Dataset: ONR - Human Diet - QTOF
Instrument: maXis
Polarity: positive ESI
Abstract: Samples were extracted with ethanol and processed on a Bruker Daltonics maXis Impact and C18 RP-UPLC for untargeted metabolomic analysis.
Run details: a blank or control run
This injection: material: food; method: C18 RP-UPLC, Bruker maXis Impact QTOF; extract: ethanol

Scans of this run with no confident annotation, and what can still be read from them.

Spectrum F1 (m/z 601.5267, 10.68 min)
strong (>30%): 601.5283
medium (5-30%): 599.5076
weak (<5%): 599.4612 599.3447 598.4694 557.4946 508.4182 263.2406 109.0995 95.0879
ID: Likely inorganic or metal-containing ion. A better scan would help confirm this.

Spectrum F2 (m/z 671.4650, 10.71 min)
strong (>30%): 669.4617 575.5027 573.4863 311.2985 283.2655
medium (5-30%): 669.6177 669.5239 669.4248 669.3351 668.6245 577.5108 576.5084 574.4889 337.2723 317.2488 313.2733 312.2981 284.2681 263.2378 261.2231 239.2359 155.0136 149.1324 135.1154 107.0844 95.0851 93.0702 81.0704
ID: Ion formula C37H68O8P+; adduct and structure open. A better scan would help confirm this.

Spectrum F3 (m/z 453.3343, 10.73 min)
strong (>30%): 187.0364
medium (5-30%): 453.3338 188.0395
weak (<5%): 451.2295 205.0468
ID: Best ion formula, uncertain: C28H46NaO3+.
Peak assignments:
  187.0364 = C9H8NaO3+
  453.3338 = C28H46NaO3+ (precursor)
Possible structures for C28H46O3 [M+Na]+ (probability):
  Cc1c(O)cc2c(c1C=O)OC(C)(CCCC(C)CCCC(C)CCCC(C)C)CC2, p=0.11
  Cc1cc(O)c(C=O)c2c1OC(C)(CCCC(C)CCCC(C)CCCC(C)C)CC2, p=0.10
  CC(=O)c1c(O)ccc2c1OC(C)(CCCC(C)CCCC(C)CCCC(C)C)CC2, p=0.06
  CC(=O)c1cc2c(cc1O)OC(C)(CCCC(C)CCCC(C)CCCC(C)C)CC2, p=0.04
  other, p=0.69

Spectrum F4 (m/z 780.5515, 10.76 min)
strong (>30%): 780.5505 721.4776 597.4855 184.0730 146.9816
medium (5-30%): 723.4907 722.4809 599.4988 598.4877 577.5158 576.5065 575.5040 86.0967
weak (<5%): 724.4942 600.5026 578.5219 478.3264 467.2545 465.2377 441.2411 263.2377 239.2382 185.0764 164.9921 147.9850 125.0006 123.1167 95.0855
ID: Best ion formula, uncertain: C42H80NNaO8P+.
Peak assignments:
  86.0967 = C5H12N+
  146.9816 = C2H5NaO4P+
  575.5040 = C37H67O4+
  577.5158 = C35H70NaO4+
  599.4988 = C37H68NaO4+
  721.4776 = C39H71NaO8P+ (C3H9N lost)
  780.5505 = C42H80NNaO8P+ (precursor)

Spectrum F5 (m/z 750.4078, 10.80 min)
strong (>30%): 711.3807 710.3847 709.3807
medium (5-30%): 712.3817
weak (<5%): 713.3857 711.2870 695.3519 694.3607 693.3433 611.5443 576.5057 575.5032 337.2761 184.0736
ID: Formula candidates: C39H60NO13+, score 0.19.

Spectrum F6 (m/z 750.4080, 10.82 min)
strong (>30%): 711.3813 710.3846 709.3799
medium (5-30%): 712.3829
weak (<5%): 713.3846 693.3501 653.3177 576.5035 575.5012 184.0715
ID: Formula candidates: C39H60NO13+, score 0.12.

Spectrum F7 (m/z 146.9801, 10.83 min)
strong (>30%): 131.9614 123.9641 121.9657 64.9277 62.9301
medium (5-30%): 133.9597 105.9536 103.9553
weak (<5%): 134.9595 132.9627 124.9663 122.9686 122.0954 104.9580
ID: Likely inorganic or metal-containing ion.

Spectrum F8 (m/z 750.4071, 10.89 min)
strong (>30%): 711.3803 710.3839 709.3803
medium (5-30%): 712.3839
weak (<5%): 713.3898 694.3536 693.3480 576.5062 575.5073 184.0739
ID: Formula candidates: C37H61NNaO13+, score 0.09.

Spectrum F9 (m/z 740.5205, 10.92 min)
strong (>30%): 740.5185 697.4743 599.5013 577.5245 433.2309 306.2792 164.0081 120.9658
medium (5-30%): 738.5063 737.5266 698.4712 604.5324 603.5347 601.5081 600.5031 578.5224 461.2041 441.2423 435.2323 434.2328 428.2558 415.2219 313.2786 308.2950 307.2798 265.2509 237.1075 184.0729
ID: Best ion formula, uncertain: C39H76NNaO8P+. Likely class: Glycerophospholipids.
Peak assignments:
  164.0081 = C2H8NNaO4P+
  265.2509 = C16H34NaO+
  306.2792 = C20H36NO+
  308.2950 = C20H38NO+
  415.2219 = C19H37NaO6P+
  428.2558 = C22H39NO5P+
  599.5013 = C37H68NaO4+
  698.4712 = C36H70NNaO8P+ (C3H6 lost)
  740.5185 = C39H76NNaO8P+ (precursor)

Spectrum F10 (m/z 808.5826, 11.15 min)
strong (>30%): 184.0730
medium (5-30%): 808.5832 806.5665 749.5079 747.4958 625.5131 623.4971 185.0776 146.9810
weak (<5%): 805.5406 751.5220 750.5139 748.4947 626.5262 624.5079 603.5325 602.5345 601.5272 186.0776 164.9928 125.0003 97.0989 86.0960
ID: Best ion formula, uncertain: C44H84NNaO8P+. This ion alone may not settle the call.
Peak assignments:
  146.9810 = C2H5NaO4P+
  624.5079 = C35H72NNaO4P+
  749.5079 = C41H75NaO8P+ (C3H9N lost)
  808.5832 = C44H84NNaO8P+ (precursor)

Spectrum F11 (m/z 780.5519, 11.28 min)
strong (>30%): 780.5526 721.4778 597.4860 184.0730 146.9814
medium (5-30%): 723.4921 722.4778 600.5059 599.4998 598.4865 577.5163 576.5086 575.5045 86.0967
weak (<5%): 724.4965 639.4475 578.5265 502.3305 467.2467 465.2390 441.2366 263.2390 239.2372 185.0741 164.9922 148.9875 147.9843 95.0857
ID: Best ion formula, uncertain: C42H80NNaO8P+.
Peak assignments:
  86.0967 = C5H12N+
  146.9814 = C2H5NaO4P+
  575.5045 = C37H67O4+
  577.5163 = C35H70NaO4+
  599.4998 = C37H68NaO4+
  721.4778 = C39H71NaO8P+ (C3H9N lost)
  723.4921 = C39H73NaO8P+ (C3H7N lost)
  780.5526 = C42H80NNaO8P+ (precursor)

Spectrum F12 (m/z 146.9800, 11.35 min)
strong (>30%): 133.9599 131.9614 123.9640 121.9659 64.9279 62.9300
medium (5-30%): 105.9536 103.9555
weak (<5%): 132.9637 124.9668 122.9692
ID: Likely inorganic or metal-containing ion.

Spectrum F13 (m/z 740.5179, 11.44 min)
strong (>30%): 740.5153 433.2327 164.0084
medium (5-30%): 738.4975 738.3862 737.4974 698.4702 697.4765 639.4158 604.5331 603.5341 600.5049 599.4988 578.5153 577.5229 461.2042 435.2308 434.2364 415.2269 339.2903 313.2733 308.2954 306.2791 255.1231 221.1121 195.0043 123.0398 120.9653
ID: Probably PE 34:1, C39H76NO8P, as [M+Na]+. This ion alone may not settle the call.
Peak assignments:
  164.0084 = C2H8NNaO4P+
  255.1231 = C13H19O5+
  306.2791 = C20H36NO+
  308.2954 = C20H38NO+
  313.2733 = C19H37O3+
  339.2903 = C21H39O3+
  433.2327 = C19H39NaO7P+
  578.5153 = C36H68NO4+
  599.4988 = C37H68NaO4+
  603.5341 = C37H72NaO4+
  697.4765 = C37H71NaO8P+ (C2H5N lost)
  740.5153 = C39H76NNaO8P+ (precursor)

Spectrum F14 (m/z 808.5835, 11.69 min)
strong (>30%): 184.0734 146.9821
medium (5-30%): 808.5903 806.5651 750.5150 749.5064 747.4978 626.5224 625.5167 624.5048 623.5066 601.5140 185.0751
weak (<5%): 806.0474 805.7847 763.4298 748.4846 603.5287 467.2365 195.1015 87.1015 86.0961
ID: A weak lead: PC 38:5, C46H82NO8P, [M+H]+.
Peak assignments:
  86.0961 = C5H12N+
  184.0734 = C5H15NO4P+
  808.5903 = C46H83NO8P+ (precursor)

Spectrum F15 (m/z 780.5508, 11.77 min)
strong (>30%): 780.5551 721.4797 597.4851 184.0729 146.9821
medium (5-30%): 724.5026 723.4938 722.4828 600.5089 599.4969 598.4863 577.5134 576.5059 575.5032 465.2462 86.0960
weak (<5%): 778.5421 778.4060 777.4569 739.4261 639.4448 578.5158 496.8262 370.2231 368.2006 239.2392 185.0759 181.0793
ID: Best ion formula, uncertain: C42H80NNaO8P+. Likely class: Glycerophospholipids.
Peak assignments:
  86.0960 = C5H12N+
  146.9821 = C2H5NaO4P+
  600.5089 = C33H72NNaO4P+
  721.4797 = C39H71NaO8P+ (C3H9N lost)
  723.4938 = C39H73NaO8P+ (C3H7N lost)
  780.5551 = C42H80NNaO8P+ (precursor)

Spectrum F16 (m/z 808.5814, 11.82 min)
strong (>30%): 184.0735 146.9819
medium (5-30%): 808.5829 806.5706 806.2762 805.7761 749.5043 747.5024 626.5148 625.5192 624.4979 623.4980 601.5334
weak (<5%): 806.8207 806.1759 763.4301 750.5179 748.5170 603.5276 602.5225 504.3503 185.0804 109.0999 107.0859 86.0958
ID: Best ion formula, uncertain: C44H84NNaO8P+. Likely class: Glycerophospholipids. This ion alone may not settle the call.
Peak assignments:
  86.0958 = C5H12N+
  146.9819 = C2H5NaO4P+
  808.5829 = C44H84NNaO8P+ (precursor)

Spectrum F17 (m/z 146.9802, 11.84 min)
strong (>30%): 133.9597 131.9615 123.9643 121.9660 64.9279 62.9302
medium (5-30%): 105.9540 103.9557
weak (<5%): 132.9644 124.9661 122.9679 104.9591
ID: Likely inorganic or metal-containing ion.

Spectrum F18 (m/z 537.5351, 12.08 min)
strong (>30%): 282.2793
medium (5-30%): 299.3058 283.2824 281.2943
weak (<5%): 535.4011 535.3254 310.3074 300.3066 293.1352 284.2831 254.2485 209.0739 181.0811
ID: Tentatively N-[2-(hexadecanoylamino)ethyl]hexadecanamide, CCCCCCCCCCCCCCCC(=O)NCCNC(=O)CCCCCCCCCCCCCCC or a related isomer (C34H68N2O2, [M+H]+).
Peak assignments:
  281.2943 = C18H37N2+
  282.2793 = C18H36NO+
  299.3058 = C18H39N2O+
Possible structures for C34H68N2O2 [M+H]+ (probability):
  N-[2-(hexadecanoylamino)ethyl]hexadecanamide, CCCCCCCCCCCCCCCC(=O)NCCNC(=O)CCCCCCCCCCCCCCC, p=0.68
  other, p=0.32

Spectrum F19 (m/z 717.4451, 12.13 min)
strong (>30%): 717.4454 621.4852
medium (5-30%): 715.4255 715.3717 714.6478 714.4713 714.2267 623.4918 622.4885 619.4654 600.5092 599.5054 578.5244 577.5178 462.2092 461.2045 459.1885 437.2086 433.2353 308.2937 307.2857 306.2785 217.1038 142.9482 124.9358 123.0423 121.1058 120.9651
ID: Best ion formula, uncertain: C39H67NaO8P+. A better scan would help confirm this.
